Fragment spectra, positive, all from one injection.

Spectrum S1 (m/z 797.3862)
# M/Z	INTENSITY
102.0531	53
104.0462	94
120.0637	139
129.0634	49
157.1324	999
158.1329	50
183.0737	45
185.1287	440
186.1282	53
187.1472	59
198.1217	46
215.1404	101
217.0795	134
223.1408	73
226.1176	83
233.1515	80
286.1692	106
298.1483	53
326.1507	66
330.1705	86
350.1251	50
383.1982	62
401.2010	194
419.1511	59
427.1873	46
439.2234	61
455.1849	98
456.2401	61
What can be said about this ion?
Fragments with one fitting formula: 120.0637 C4H10NO3+, 102.0531 C4H8NO2+. No confident formula. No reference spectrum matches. RT 215 s.

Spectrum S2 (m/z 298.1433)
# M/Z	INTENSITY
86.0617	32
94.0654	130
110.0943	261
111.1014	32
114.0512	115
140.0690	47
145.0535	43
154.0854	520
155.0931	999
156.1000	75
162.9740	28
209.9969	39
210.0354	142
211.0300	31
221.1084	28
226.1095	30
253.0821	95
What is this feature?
Ion formula probably C18H20NO3+. RT 222 s.
Fragment ions: 253.0821 = C16H13O3+; 156.1000 = C8H14NO2+; 154.0854 = C8H12NO2+; 140.0690 = C7H10NO2+; 110.0943 = C7H12N+; 94.0654 = C6H8N+

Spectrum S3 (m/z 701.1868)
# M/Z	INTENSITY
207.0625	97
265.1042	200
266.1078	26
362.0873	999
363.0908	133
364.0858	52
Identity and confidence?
[2M+Na]+ of C12H21NO8S; probably topiramate, CC1(C)OC2COC3(COS(N)(=O)=O)OC(C)(C)OC3C2O1 or a near isomer. Another ion of the same compound would help confirm this. RT 225 s.

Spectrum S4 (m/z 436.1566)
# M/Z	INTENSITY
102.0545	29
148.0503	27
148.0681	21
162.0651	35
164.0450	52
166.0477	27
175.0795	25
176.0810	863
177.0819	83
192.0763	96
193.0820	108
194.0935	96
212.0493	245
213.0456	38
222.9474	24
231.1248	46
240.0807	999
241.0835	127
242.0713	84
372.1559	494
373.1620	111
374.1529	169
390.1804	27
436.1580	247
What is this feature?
Tentative formulas, best first: C25H26NO4S+ (95% of fragment height). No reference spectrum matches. RT 231 s.

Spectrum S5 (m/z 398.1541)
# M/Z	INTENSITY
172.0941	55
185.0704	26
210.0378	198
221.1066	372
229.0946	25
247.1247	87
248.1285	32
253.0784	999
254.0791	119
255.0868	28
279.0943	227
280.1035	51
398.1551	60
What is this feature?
[M+H]+ of C21H23N3O3S, probably O=C(O)COCCN1CCN(C2=Nc3ccccc3Sc3ccccc32)CC1. Likely class: Benzothiazepines. RT 231 s.
Chance of each structure for C21H23N3O3S [M+H]+: O=C(O)COCCN1CCN(C2=Nc3ccccc3Sc3ccccc32)CC1 0.74; none of these 0.26
Fragment ions: 398.1551 = precursor; 279.0943 = C17H15N2S+; 253.0784 = C15H13N2S+; 221.1066 = C15H13N2+; 210.0378 = C13H8NS+ (*C1=Nc2ccccc2Sc2ccccc21)

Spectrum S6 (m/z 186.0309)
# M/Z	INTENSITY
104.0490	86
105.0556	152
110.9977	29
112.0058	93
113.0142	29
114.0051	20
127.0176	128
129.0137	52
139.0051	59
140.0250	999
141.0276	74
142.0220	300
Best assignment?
[M+H]+ of C8H8ClNO2; best candidate, uncertain: 2-(4-chloroanilino)acetic acid, O=C(O)CNc1ccc(Cl)cc1. Likely class: Carboxylic acids and derivatives. RT 236 s.
Chance of each structure for C8H8ClNO2 [M+H]+: 2-(4-chloroanilino)acetic acid, O=C(O)CNc1ccc(Cl)cc1 0.67; none of these 0.33
Fragment ions: 140.0250 = C7H7ClN+; 104.0490 = C7H6N+

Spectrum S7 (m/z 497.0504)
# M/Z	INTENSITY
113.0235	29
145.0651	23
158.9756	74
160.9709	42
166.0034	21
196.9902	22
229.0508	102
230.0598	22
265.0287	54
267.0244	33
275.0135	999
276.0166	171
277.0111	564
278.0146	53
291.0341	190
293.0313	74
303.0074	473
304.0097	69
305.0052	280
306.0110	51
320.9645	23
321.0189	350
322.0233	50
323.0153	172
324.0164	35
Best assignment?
[M+H]+ of C21H18Cl2N2O8; probably O=C1Nc2ccc(Cl)cc2C(c2ccccc2Cl)=NC1OC1OC(C(=O)O)C(O)C(O)C1O or a near isomer. RT 244 s.
Chance of each structure for C21H18Cl2N2O8 [M+H]+: O=C1Nc2ccc(Cl)cc2C(c2ccccc2Cl)=NC1OC1OC(C(=O)O)C(O)C(O)C1O 0.72; none of these 0.28
Fragment ions: 321.0189 = C15H11Cl2N2O2+; 275.0135 = C14H9Cl2N2+; 160.9709 = C4HO7+; 158.9756 = C7H5Cl2+

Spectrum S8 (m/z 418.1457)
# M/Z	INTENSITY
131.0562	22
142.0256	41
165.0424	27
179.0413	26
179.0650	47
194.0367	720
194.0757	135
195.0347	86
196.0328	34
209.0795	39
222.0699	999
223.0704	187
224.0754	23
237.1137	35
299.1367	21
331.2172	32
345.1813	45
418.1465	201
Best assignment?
Tentative formulas, best first: C16H24N3O10+ (90% of fragment height). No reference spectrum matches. RT 255 s.

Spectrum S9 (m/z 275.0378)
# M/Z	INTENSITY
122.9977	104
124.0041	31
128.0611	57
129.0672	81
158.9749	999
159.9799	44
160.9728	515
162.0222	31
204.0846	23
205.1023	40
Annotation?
Ion formula probably C16H13Cl2+. RT 280 s.
Fragment ions: 205.1023 = C16H13+; 158.9749 = C7H5Cl2+; 122.9977 = C7H4Cl+

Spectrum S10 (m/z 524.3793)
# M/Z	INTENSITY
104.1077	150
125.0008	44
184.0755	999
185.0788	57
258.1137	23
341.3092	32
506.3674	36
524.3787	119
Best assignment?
Tentative formulas, best first: C26H54NO9+ (92% of fragment height). The first would be C26H53NO9 as [M+H]+. Assuming C26H54NO9+: assigned ions: 184.0755 C12H10NO+, 104.1077 C5H14NO+. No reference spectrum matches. RT 433 s.

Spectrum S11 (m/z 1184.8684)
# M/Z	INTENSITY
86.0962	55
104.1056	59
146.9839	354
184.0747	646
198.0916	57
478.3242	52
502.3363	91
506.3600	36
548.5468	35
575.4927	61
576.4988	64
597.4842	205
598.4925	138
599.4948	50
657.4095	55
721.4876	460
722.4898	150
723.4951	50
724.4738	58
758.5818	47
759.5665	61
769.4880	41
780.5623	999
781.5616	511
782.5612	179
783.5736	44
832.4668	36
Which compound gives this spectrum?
Fragments with one fitting formula: 104.1056 C5H14NO+, 86.0962 C5H12N+. No confident formula. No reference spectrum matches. RT 449 s.

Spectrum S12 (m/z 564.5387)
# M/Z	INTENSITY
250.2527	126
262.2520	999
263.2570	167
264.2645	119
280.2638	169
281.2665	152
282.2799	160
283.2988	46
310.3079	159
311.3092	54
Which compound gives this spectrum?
A weak lead: Cer 36:2;O2, C36H69NO3, [M+H]+. A better scan would help confirm this. RT 631 s.
Fragment ions: 310.3079 = C20H40NO+; 283.2988 = C19H39O+; 282.2799 = C18H36NO+; 280.2638 = C18H34NO+; 262.2520 = C18H32N+; 250.2527 = C17H32N+

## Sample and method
Organism: Homo sapiens
Acquired on: maXis
Sample: material: plasma
Data set: S aureus infection biomarkers
Keywords: GNPS, Metabolomics, plasma, human
